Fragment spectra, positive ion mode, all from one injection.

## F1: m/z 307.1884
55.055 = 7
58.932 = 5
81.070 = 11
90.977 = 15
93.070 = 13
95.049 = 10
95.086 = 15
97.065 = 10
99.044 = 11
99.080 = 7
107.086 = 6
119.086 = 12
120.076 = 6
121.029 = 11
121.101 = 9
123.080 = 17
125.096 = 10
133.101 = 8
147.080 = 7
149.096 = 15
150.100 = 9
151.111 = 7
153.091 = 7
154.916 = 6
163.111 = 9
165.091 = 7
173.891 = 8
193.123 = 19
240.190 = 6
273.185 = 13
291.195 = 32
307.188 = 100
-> Tentative composition C16H28NaO4+. The call may need more than this one scan. (p = 0.60). Retention 4.2 min.
Peaks:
- 55.055 C4H7+
- 81.070 C6H9+
- 93.070 C7H9+
- 95.049 C6H7O+
- 95.086 C7H11+
- 97.065 C6H9O+
- 99.044 C5H7O2+
- 99.080 C6H11O+
- 107.086 C8H11+
- 119.086 C9H11+
- 121.029 C7H5O2+
- 121.101 C9H13+
- 123.080 C8H11O+
- 125.096 C8H13O+
- 133.101 C10H13+
- 147.080 C10H11O+
- 149.096 C10H13O+
- 151.111 C10H15O+
- 153.091 C9H13O2+
- 163.111 C11H15O+
- 165.091 C10H13O2+
- 193.123 C12H17O2+
- 307.188 C16H28NaO4+ (precursor)

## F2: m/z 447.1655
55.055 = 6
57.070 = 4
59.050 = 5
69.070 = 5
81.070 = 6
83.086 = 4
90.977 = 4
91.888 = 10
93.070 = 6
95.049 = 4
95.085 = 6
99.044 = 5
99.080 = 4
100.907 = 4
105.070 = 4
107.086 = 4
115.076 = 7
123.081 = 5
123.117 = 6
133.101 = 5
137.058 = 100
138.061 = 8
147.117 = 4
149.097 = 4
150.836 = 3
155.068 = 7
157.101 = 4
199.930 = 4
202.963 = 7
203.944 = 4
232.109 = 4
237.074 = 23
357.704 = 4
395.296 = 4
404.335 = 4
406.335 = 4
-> Likely formula C18H32O9S ([M+Na]+, ion C18H32NaO9S+). This ion alone may not settle the call. (p = 0.82). Retention 4.3 min.
Peaks:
- 55.055 C4H7+
- 59.050 C3H7O+
- 69.070 C5H9+
- 81.070 C6H9+
- 93.070 C7H9+
- 95.085 C7H11+
- 99.044 C5H7O2+
- 99.080 C6H11O+
- 107.086 C8H11+
- 115.076 C6H11O2+
- 123.081 C8H11O+
- 123.117 C9H15+
- 133.101 C10H13+
- 137.058 C6H10NaO2+
- 149.097 C10H13O+
- 155.068 C6H12NaO3+
- 202.963 C4H4NaO6S+

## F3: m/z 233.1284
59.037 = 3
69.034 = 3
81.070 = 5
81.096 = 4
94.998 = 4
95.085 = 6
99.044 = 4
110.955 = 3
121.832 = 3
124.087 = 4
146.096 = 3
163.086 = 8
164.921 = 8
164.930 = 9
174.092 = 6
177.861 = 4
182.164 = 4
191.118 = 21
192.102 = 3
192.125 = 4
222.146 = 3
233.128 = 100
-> Tentative composition C13H17N2O2+. (p = 0.75). Retention 4.4 min.
Peaks:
- 69.034 C4H5O+
- 81.070 C6H9+
- 95.085 C7H11+
- 99.044 C5H7O2+
- 146.096 C10H12N+ (C3H5NO2 lost)
- 163.086 C9H11N2O+ (C4H6O lost)
- 174.092 C11H12NO+ (C2H5NO lost)
- 191.118 C11H15N2O+ (C2H2O lost)
- 192.102 C11H14NO2+ (C2H3N lost)
- 233.128 C13H17N2O2+ (precursor)

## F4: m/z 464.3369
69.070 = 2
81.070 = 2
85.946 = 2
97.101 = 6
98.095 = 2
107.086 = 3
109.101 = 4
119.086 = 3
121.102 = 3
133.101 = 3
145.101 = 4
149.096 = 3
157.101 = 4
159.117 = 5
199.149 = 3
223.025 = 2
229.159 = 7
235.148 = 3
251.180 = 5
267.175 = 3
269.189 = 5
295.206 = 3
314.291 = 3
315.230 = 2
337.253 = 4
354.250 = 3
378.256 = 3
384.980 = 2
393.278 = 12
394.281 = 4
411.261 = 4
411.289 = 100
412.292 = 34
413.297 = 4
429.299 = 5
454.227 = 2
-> Likely formula C27H42O5 ([M+NH4]+, ion C27H46NO5+). (p = 0.82). Retention 4.4 min.
Peaks:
- 97.101 C7H13+
- 109.101 C8H13+
- 145.101 C11H13+
- 159.117 C12H15+
- 229.159 C16H21O+
- 251.180 C19H23+
- 337.253 C24H33O+
- 411.289 C27H39O3+ (2 H2O + NH3 lost)
- 429.299 C27H41O4+ (H2O + NH3 lost)

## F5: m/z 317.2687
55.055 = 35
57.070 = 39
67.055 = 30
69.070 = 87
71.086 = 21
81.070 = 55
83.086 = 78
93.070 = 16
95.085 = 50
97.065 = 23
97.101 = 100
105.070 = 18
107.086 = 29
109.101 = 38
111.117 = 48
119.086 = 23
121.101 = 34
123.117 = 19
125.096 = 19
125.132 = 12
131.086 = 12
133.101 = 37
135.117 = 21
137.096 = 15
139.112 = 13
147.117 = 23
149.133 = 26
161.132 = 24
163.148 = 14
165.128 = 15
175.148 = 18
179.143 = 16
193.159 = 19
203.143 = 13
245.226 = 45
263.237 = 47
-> [M+H]+ of C18H36O4; probably 9,10-Dihydroxystearic acid, CCCCCCCCC(O)C(O)CCCCCCCC(=O)O or a near isomer. (p = 0.83). Retention 4.5 min.
Peaks:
- 55.055 C4H7+
- 57.070 C4H9+
- 67.055 C5H7+
- 69.070 C5H9+
- 71.086 C5H11+
- 81.070 C6H9+
- 83.086 C6H11+
- 93.070 C7H9+
- 95.085 C7H11+
- 97.065 C6H9O+
- 97.101 C7H13+
- 105.070 C8H9+
- 107.086 C8H11+
- 109.101 C8H13+
- 111.117 C8H15+
- 119.086 C9H11+
- 121.101 C9H13+
- 123.117 C9H15+
- 125.096 C8H13O+
- 125.132 C9H17+
- 131.086 C10H11+
- 133.101 C10H13+
- 135.117 C10H15+
- 137.096 C9H13O+
- 139.112 C9H15O+
- 147.117 C11H15+
- 149.133 C11H17+
- 161.132 C12H17+
- 163.148 C12H19+
- 165.128 C11H17O+
- 245.226 C18H29+ (H8O4 lost)
- 263.237 C18H31O+ (3 H2O lost)

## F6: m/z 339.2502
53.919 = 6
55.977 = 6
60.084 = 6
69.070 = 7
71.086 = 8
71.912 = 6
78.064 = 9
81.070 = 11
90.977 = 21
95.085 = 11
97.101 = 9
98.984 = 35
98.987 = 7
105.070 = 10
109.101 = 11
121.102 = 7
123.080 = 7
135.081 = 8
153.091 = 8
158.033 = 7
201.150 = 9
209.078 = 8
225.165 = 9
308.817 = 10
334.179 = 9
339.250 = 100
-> The ion is C18H36NaO4+. This ion alone may not settle the call. Retention 4.5 min.

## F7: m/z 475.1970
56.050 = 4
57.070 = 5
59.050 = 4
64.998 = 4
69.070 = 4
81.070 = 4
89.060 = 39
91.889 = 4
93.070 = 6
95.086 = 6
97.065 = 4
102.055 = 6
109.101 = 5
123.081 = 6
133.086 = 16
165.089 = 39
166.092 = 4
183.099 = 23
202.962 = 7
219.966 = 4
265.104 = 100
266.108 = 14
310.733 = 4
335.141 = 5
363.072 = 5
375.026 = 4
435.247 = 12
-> Likely formula C20H36O9S ([M+Na]+, ion C20H36NaO9S+). (p = 0.82). Retention 4.5 min.
Peaks:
- 57.070 C4H9+
- 59.050 C3H7O+
- 81.070 C6H9+
- 89.060 C4H9O2+
- 93.070 C7H9+
- 95.086 C7H11+
- 97.065 C6H9O+
- 109.101 C8H13+
- 123.081 C8H11O+
- 133.086 C6H13O3+
- 165.089 C8H14NaO2+
- 183.099 C8H16NaO3+
- 202.962 C4H4NaO6S+
- 265.104 C12H18NaO5+
- 363.072 C12H20NaO9S+

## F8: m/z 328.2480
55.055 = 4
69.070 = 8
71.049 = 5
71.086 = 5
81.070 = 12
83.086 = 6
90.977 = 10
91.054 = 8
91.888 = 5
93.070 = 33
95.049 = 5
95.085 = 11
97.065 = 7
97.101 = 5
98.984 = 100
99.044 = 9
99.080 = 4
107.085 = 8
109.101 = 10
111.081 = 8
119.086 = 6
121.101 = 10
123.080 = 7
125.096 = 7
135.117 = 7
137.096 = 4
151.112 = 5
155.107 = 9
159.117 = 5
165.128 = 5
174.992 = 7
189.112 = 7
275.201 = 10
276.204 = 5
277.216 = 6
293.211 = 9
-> The ion is C18H34NO4+. Much of the strong signal is not assigned to this ion. Retention 4.6 min.

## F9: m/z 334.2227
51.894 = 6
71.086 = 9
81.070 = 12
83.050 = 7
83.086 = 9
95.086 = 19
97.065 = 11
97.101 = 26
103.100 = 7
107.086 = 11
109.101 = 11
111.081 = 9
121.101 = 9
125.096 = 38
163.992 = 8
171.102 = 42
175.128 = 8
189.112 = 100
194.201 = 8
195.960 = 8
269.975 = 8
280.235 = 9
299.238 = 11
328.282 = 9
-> Likely formula C16H28O6 ([M+NH4]+, ion C16H32NO6+). (p = 0.85). Retention 4.6 min.
Peaks:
- 71.086 C5H11+
- 81.070 C6H9+
- 83.050 C5H7O+
- 83.086 C6H11+
- 95.086 C7H11+
- 97.065 C6H9O+
- 97.101 C7H13+
- 107.086 C8H11+
- 109.101 C8H13+
- 111.081 C7H11O+
- 121.101 C9H13+
- 125.096 C8H13O+
- 171.102 C9H15O3+
- 189.112 C9H17O4+
Chance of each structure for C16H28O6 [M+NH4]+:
- 9-(hexanoyloxymethoxy)-9-oxononanoic acid, CCCCCC(=O)OCOC(=O)CCCCCCCC(=O)O (0.29)
- something else (0.71)

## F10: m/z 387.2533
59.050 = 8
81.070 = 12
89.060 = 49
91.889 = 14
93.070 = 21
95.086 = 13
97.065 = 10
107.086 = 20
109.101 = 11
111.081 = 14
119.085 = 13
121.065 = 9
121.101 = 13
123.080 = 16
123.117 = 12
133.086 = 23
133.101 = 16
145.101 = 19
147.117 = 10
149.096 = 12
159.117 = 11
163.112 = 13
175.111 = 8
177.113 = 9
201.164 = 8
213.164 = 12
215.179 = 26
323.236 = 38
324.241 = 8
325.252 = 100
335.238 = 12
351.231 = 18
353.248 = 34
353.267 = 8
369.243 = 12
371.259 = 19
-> Tentative composition C24H35O4+. (p = 0.64). Retention 4.6 min.
Peaks:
- 59.050 C3H7O+
- 81.070 C6H9+
- 93.070 C7H9+
- 95.086 C7H11+
- 97.065 C6H9O+
- 107.086 C8H11+
- 109.101 C8H13+
- 111.081 C7H11O+
- 119.085 C9H11+
- 121.065 C8H9O+
- 121.101 C9H13+
- 123.080 C8H11O+
- 123.117 C9H15+
- 133.101 C10H13+
- 145.101 C11H13+
- 147.117 C11H15+
- 149.096 C10H13O+
- 159.117 C12H15+
- 163.112 C11H15O+
- 175.111 C12H15O+
- 201.164 C15H21+
- 213.164 C16H21+
- 215.179 C16H23+
- 323.236 C23H31O+ (CH2O2 + H2O lost)
- 325.252 C23H33O+ (CH2O3 lost)
- 351.231 C24H31O2+ (2 H2O lost)
- 369.243 C24H33O3+ (H2O lost)

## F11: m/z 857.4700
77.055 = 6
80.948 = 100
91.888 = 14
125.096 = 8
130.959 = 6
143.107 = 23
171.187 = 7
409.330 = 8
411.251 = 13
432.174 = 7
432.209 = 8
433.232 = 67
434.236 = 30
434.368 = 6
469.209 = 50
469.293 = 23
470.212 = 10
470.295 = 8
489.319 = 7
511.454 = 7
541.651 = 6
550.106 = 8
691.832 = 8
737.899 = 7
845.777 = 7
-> Low-mass fragments fit 143.107 C8H15O2+, 125.096 C8H13O+. No formula scored well. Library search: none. Retention 4.8 min.

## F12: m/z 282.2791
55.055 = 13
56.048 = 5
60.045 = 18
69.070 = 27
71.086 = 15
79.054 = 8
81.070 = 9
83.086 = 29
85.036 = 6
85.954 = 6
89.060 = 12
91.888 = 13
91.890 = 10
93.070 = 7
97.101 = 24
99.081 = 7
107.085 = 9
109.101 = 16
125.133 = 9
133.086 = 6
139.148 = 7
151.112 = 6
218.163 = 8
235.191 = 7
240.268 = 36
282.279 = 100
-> Likely formula C18H35NO ([M+H]+, ion C18H36NO+). (p = 0.84). Retention 4.9 min.
Peaks:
- 55.055 C4H7+
- 60.045 C2H6NO+
- 69.070 C5H9+
- 71.086 C5H11+
- 79.054 C6H7+
- 81.070 C6H9+
- 83.086 C6H11+
- 93.070 C7H9+
- 97.101 C7H13+
- 99.081 C6H11O+
- 107.085 C8H11+
- 109.101 C8H13+
- 125.133 C9H17+
- 139.148 C10H19+
- 151.112 C10H15O+
- 240.268 C16H34N+ (C2H2O lost)
- 282.279 C18H36NO+ (precursor)
Chance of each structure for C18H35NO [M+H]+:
- N-hexadec-1-enylacetamide, CCCCCCCCCCCCCCC=CNC(C)=O (0.24)
- something else (0.76)

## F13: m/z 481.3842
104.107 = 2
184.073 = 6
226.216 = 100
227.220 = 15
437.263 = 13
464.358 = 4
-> Tentative formulas, best first: C24H53N2O7+ 0.76. Under C24H53N2O7+: assigned ions: 464.358 C24H50NO7+, 226.216 C14H28NO+. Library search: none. Retention 4.9 min.

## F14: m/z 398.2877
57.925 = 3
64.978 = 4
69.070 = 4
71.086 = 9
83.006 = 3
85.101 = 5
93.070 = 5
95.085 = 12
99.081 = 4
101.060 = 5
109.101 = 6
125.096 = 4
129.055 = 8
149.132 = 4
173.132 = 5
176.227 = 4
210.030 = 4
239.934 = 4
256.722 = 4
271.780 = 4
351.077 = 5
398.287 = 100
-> Tentative composition C20H41NNaO5+. This ion alone may not settle the call. (p = 0.74). Retention 4.9 min.
Peaks:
- 69.070 C5H9+
- 71.086 C5H11+
- 85.101 C6H13+
- 93.070 C7H9+
- 95.085 C7H11+
- 99.081 C6H11O+
- 101.060 C5H9O2+
- 109.101 C8H13+
- 125.096 C8H13O+
- 129.055 C6H9O3+
- 149.132 C11H17+
- 173.132 C13H17+
- 398.287 C20H41NNaO5+ (precursor)

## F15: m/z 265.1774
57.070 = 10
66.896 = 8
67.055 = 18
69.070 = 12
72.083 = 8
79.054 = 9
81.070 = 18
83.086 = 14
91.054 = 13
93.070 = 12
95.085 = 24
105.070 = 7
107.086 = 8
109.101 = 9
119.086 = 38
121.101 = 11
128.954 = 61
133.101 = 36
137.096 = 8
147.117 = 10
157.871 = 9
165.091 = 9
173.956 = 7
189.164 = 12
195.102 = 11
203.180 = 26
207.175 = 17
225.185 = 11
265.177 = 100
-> Likely formula C14H26O3 ([M+Na]+, ion C14H26NaO3+). This ion alone may not settle the call. (p = 0.86). Retention 5.1 min.
Peaks:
- 57.070 C4H9+
- 67.055 C5H7+
- 69.070 C5H9+
- 79.054 C6H7+
- 81.070 C6H9+
- 83.086 C6H11+
- 91.054 C7H7+
- 93.070 C7H9+
- 95.085 C7H11+
- 105.070 C8H9+
- 107.086 C8H11+
- 109.101 C8H13+
- 119.086 C9H11+
- 121.101 C9H13+
- 133.101 C10H13+
- 137.096 C9H13O+
- 147.117 C11H15+
- 189.164 C14H21+ (H5NaO3 lost)
- 207.175 C14H23O+ (H3NaO2 lost)
- 225.185 C14H25O2+ (HNaO lost)
- 265.177 C14H26NaO3+ (precursor)

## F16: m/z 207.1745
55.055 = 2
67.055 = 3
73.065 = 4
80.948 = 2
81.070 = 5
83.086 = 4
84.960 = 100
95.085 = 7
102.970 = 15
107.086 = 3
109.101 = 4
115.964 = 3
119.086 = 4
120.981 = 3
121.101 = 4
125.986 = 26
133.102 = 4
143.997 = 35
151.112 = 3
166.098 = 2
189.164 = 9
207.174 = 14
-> The ion is C14H23O+. Much of the strong signal is not assigned to this ion. Retention 5.1 min.

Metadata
Species: Homo sapiens
Mass spectrometer: Q Exactive
Preparation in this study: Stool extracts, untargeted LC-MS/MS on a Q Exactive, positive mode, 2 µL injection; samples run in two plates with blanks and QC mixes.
Material: stool
Clinical group: schizophrenia
Method: positive mode, Q Exactive
Dataset: Schizophrenia and aging study
Accession: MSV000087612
